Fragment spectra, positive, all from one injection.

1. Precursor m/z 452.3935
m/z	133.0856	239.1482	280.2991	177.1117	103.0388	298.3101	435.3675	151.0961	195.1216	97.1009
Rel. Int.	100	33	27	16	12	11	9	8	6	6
ann	-	C10H23O6+	-	-	C4H7O3+	-	C24H51O6+ (loss of NH3)	C6H15O4+	C8H19O5+	C7H13+
ID: Tentatively CCCCCCCCCCCCCCOCCOCCOCCOCCOCCO or a related isomer (C24H50O6, [M+NH4]+). Likely class: Organooxygen compounds. RT 24.8 min.
Possible structures for C24H50O6 [M+NH4]+ (probability): CCCCCCCCCCCCCCOCCOCCOCCOCCOCCO (0.41) | something else (0.59)

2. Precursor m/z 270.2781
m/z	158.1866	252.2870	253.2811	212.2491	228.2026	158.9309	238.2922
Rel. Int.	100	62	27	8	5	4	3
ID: Ion formula probably C17H36NO+. Much of the strong signal is not assigned to this ion. RT 24.6 min.

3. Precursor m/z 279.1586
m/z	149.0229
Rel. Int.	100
ann	C8H5O3+
ID: Tentatively Dibutyl phthalate, CCCCOC(=O)c1ccccc1C(=O)OCCCC or a related isomer (C16H22O4, [M+H]+). Likely class: Benzene and substituted derivatives. RT 25.5 min.
Possible structures for C16H22O4 [M+H]+ (probability): Dibutyl phthalate, CCCCOC(=O)c1ccccc1C(=O)OCCCC (0.52) | Diisobutyl phthalate, CC(C)COC(=O)c1ccccc1C(=O)OCC(C)C (0.07) | MEHP, CCCCC(CC)COC(=O)c1ccccc1C(=O)O (0.05) | something else (0.36)

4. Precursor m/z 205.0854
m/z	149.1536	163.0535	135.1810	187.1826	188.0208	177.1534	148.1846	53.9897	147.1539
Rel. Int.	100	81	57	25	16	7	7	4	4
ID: The ion is C12H13O3+. A better scan would help confirm this. Much of the strong signal is not assigned to this ion. RT 25.5 min.

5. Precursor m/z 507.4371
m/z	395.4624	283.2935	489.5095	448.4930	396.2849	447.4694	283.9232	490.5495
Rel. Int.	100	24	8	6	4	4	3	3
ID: Candidate ion formulas, none certain: C32H59O4+ 0.13. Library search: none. RT 24.8 min.

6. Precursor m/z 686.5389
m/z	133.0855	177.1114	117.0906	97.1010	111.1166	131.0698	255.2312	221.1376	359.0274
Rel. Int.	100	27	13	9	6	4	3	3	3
ann	C6H13O3+	C8H17O4+	C6H13O2+	C7H13+	C8H15+	C6H11O3+	-	-	-
ID: Tentatively CCCCCCCCCCCCCCCOCCOCCOCCOCCOCCOCCOCCOCCOCCOCCO or a related isomer (C35H72O11, [M+NH4]+). Likely class: Organooxygen compounds. RT 25.0 min.
Possible structures for C35H72O11 [M+NH4]+ (probability): CCCCCCCCCCCCCCCOCCOCCOCCOCCOCCOCCOCCOCCOCCOCCO (0.52) | something else (0.48)

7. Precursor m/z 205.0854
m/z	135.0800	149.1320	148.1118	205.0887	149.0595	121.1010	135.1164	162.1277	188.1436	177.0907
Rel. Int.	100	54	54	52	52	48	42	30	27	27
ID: The ion is C12H13O3+. RT 24.4 min.

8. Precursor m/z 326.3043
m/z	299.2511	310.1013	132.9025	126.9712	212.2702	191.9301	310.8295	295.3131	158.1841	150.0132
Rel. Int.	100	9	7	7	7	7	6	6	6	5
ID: The ion is C20H40NO2+. Much of the strong signal is not assigned to this ion. RT 24.8 min.

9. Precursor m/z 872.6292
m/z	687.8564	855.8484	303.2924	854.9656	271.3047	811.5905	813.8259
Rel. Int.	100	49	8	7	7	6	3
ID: Ion formula probably C44H90NO15+. A better scan would help confirm this. Much of the strong signal is not assigned to this ion. RT 25.2 min.

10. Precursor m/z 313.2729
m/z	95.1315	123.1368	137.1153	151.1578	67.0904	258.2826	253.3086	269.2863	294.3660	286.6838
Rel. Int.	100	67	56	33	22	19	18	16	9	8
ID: The ion is C19H37O3+. A better scan would help confirm this. Much of the strong signal is not assigned to this ion. RT 25.9 min.

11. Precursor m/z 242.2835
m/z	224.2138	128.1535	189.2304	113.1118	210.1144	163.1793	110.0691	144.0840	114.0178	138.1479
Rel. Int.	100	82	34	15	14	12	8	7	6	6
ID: The ion is C16H36N+. Much of the strong signal is not assigned to this ion. RT 24.5 min.

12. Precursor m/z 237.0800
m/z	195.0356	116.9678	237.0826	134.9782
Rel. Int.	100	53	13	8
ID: Probably not a sample metabolite as such: calcium adduct ion, CaC8H21O3S+. RT 24.6 min.

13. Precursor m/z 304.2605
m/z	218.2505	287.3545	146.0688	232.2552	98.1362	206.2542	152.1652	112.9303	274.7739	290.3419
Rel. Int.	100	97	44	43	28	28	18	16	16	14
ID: The ion is C18H35NNaO+. This ion alone may not settle the call. RT 25.5 min.

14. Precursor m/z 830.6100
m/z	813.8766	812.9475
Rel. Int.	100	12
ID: Ion formula probably C42H86NO14+. What was isolated is the M+2 isotope of that ion. RT 24.5 min.

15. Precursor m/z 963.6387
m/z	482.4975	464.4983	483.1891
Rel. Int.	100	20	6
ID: Tentatively the lipid LPE 18:0 (C23H48NO7P, [2M+H]+). This ion alone may not settle the call. RT 25.3 min.

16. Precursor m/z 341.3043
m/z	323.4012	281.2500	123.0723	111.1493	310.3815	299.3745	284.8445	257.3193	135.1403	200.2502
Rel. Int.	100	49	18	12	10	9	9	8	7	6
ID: Ion formula probably C21H41O3+. A better scan would help confirm this. RT 25.3 min.

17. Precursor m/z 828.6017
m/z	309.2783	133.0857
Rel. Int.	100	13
ann	C20H37O2+	C6H13O3+
ID: Tentatively CCCCCCCCC=CCCCCCCCC(=O)OCCOCCOCCOCCOCCOCCOCCOCCOCCOCCOCCOCCO or a related isomer (C42H82O14, [M+NH4]+). RT 24.3 min.
Possible structures for C42H82O14 [M+NH4]+ (probability): CCCCCCCCC=CCCCCCCCC(=O)OCCOCCOCCOCCOCCOCCOCCOCCOCCOCCOCCOCCO (0.58) | CCCCCCCCC=CCCCCCCCC(=O)C(O)COCCOCCOCCOCCOCCOCCOCCOCCOCCOCCOCCO (0.05) | something else (0.37)

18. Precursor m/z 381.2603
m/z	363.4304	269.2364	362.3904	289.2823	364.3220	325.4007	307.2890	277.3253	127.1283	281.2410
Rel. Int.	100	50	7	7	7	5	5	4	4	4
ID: The ion is C20H38NaO5+. A better scan would help confirm this. Much of the strong signal is not assigned to this ion. RT 25.3 min.

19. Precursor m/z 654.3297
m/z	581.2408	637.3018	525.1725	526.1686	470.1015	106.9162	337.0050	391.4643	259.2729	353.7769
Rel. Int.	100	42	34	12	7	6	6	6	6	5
ann	C29H43O8P2+ (loss of C4H11N)	C33H51O8P2+ (loss of NH3)	-	-	-	-	-	-	-	-
ID: Likely formula C33H50O8P2 ([M+NH4]+, ion C33H54NO8P2+). A better scan would help confirm this. RT 23.9 min.
Possible structures for C33H50O8P2 [M+NH4]+ (probability): CC(C)(C)c1ccc(OP2(=O)OCC3(CO2)COP(=O)(Oc2ccc(C(C)(C)C)cc2C(C)(C)C)OC3)c(C(C)(C)C)c1 (0.28) | something else (0.72)

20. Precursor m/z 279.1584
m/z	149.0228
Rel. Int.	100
ann	C8H5O3+
ID: Tentatively Dibutyl phthalate, CCCCOC(=O)c1ccccc1C(=O)OCCCC or a related isomer (C16H22O4, [M+H]+). Likely class: Benzene and substituted derivatives. RT 24.5 min.
Possible structures for C16H22O4 [M+H]+ (probability): Dibutyl phthalate, CCCCOC(=O)c1ccccc1C(=O)OCCCC (0.52) | Diisobutyl phthalate, CC(C)COC(=O)c1ccccc1C(=O)OCC(C)C (0.07) | MEHP, CCCCC(CC)COC(=O)c1ccccc1C(=O)O (0.05) | something else (0.36)

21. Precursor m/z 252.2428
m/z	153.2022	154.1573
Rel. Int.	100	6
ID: The ion is C15H30N3+. A better scan would help confirm this. Much of the strong signal is not assigned to this ion. RT 25.7 min.

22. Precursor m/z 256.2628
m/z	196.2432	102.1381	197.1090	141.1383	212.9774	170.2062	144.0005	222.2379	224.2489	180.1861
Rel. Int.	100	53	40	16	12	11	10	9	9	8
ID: Ion formula probably C16H34NO+. A better scan would help confirm this. Much of the strong signal is not assigned to this ion. RT 24.5 min.

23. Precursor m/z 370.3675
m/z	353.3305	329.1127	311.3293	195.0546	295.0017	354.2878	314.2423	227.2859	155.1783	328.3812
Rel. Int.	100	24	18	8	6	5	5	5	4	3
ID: Ion formula probably C23H48NO2+. RT 24.7 min.

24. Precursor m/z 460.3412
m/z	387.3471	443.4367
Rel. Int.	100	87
ann	C26H45NO+•	-
ID: The ion is C28H46NO4+. A better scan would help confirm this. RT 25.7 min.
Possible structures for C28H42O4 [M+NH4]+ (probability): CC(C)(C)c1cc(OOc2cc(C(C)(C)C)c(O)c(C(C)(C)C)c2)cc(C(C)(C)C)c1O (0.17) | something else (0.83)

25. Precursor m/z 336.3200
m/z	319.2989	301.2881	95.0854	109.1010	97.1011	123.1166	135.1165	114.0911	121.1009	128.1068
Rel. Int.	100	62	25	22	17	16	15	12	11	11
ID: Fragments with one fitting formula: 135.1165 C10H15+, 123.1166 C9H15+, 121.1009 C9H13+, 109.1010 C8H13+, 97.1011 C7H13+, 95.0854 C7H11+. No formula scored well. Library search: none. RT 25.1 min.

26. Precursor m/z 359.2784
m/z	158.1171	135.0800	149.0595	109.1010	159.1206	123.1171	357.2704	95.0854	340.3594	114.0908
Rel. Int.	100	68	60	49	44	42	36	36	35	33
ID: Fragments with one fitting formula: 123.1171 C9H15+, 109.1010 C8H13+, 95.0854 C7H11+. No formula scored well. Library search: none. RT 25.2 min.

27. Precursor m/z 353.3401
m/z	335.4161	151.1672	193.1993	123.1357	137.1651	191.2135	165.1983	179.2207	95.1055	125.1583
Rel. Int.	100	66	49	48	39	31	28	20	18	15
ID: The ion is C23H45O2+. A better scan would help confirm this. Much of the strong signal is not assigned to this ion. RT 25.6 min.

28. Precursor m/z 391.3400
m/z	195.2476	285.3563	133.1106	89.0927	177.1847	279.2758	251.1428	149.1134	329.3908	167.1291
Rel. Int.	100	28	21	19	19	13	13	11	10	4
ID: The ion is C22H47O5+. A better scan would help confirm this. Much of the strong signal is not assigned to this ion. RT 25.4 min.

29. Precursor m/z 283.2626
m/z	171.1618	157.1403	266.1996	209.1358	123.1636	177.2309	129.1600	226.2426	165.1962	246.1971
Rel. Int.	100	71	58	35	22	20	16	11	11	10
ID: Ion formula probably C18H35O2+. Much of the strong signal is not assigned to this ion. RT 24.4 min.

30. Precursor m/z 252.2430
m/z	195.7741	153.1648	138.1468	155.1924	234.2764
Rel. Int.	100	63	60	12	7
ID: The ion is C15H30N3+. A better scan would help confirm this. Much of the strong signal is not assigned to this ion. RT 24.7 min.

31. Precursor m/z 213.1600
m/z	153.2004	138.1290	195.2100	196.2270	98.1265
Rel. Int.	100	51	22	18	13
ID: The ion is C11H21N2O2+. A better scan would help confirm this. Much of the strong signal is not assigned to this ion. RT 25.2 min.

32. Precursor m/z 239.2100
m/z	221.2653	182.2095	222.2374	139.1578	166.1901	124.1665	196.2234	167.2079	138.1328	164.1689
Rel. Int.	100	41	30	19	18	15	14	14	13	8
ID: The ion is C14H27N2O+. A better scan would help confirm this. Much of the strong signal is not assigned to this ion. RT 25.0 min.

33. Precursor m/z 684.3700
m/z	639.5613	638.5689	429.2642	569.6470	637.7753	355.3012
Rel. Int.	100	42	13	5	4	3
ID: Likely siloxane background ion. A better scan would help confirm this. RT 24.2 min.

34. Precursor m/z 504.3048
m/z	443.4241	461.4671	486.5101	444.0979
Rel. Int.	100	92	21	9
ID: The ion is C23H48NNaO7P+. A better scan would help confirm this. Much of the strong signal is not assigned to this ion. RT 25.1 min.

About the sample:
Organism or sample type: Homo sapiens
Mass spectrometer: LTQ Orbitrap Velos
Run details: time: 36 h; material: primary human airway epithelial cells; method: lipidomics LC-MS/MS positive mode, HSS T3 column, LTQ Orbitrap Velos; treatment: icMERS-CoV infection
Dataset: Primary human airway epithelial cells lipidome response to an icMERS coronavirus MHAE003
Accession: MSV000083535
